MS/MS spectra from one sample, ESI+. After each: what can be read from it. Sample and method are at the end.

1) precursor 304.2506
big peaks (over 50%): 111.117 [C8H15+ (loss of C8H19NO4)]
mid-size peaks (15 to 50%): 69.070 [C5H9+]	71.049 [C4H7O+ from *C(=O)C(C)C]
small peaks (up to 15%): 55.055 [C4H7+]	89.062	199.169 [C12H23O2+ (loss of C4H11NO2)]	204.980
Assignment: Likely 2,2,4-Trimethyl-1,3-pentadienol diisobutyrate, CC(C)C(=O)OCC(C)(C)C(OC(=O)C(C)C)C(C)C (C16H30O4, [M+NH4]+). RT 16.4 min.
Chance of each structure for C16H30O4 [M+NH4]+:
  2,2,4-Trimethyl-1,3-pentadienol diisobutyrate, CC(C)C(=O)OCC(C)(C)C(OC(=O)C(C)C)C(C)C (86%)
  (3-butanoyloxy-2,2,4-trimethylpentyl) butanoate, CCCC(=O)OCC(C)(C)C(OC(=O)CCC)C(C)C (4%)
  not listed (10%)

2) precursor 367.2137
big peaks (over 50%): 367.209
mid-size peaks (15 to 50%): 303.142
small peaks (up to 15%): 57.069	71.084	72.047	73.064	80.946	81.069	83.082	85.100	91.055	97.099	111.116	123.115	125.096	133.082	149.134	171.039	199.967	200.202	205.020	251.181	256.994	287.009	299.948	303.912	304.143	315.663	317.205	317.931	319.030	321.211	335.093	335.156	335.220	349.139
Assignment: Unknown. RT 15.3 min.

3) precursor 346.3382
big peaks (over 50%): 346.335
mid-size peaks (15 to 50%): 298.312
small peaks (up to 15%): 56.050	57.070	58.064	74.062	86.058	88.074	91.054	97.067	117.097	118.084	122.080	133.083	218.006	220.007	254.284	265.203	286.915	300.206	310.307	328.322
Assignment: No confident match or formula. RT 15.9 min.

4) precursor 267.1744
big peaks (over 50%): 98.984 [H4O4P+ (loss of C12H24)]
mid-size peaks (15 to 50%): 55.055 [C4H7+]	57.072	109.034	121.099	133.101 [C10H13+ (loss of C2H15O4P)]	155.048 [C4H12O4P+ (loss of C8H16)]	188.971
small peaks (up to 15%): 57.086	83.083	99.044	109.103	134.888	160.881	189.943	193.084	202.954	235.982	252.114
Assignment: C12H28O4P+; most likely C12H27O4P as [M+H]+. No structure assigned. Class: Organic phosphoric acids and derivatives. RT 15.8 min.
Chance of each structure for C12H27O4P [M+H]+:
  Tributyl phosphate, CCCCOP(=O)(OCCCC)OCCCC (39%)
  Triisobutyl phosphate, CC(C)COP(=O)(OCC(C)C)OCC(C)C (4%)
  not listed (57%)

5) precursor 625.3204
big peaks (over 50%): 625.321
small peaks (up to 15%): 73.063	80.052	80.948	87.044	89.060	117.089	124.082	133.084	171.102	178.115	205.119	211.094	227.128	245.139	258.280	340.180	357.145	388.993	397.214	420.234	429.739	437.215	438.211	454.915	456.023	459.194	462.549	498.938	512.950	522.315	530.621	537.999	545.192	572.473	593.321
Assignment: Unassigned. RT 15.2 min.

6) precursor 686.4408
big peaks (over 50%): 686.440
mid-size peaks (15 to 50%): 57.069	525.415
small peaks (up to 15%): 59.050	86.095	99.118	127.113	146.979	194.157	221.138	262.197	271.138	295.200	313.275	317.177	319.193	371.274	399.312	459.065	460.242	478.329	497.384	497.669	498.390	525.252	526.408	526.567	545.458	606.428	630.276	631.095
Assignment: Unknown. RT 16.1 min.

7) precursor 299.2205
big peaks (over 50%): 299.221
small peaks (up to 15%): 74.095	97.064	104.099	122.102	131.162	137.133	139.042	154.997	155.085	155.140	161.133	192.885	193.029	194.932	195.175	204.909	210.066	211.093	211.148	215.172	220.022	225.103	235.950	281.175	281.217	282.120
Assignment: Unassigned. RT 15.9 min.

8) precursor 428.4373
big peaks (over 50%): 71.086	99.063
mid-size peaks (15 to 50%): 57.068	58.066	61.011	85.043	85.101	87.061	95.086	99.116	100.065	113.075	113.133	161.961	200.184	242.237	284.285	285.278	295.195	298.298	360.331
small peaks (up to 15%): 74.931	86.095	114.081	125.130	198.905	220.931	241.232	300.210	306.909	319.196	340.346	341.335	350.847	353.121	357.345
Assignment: No annotation. RT 15.4 min.

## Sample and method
Organism: Mus musculus
Acquired on: 6545 Q-TOF LC/MS
Preparation in this study: BALF extracted with chloroform-methanol-water (1:3:1); LC-MS/MS on Agilent 6545 Q-TOF, Poroshell 120 SB-C18 column (2.1 x 100 mm, 2.7 um), positive electrospray.
Latitude and longitude as deposited: 40.00 N, 83.02 W
Health: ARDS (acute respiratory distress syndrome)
Treatment: IL-4 engineered extracellular vesicles
Material: bronchoalveolar lavage fluid
Extract: chloroform-methanol-water (1:3:1)
Project: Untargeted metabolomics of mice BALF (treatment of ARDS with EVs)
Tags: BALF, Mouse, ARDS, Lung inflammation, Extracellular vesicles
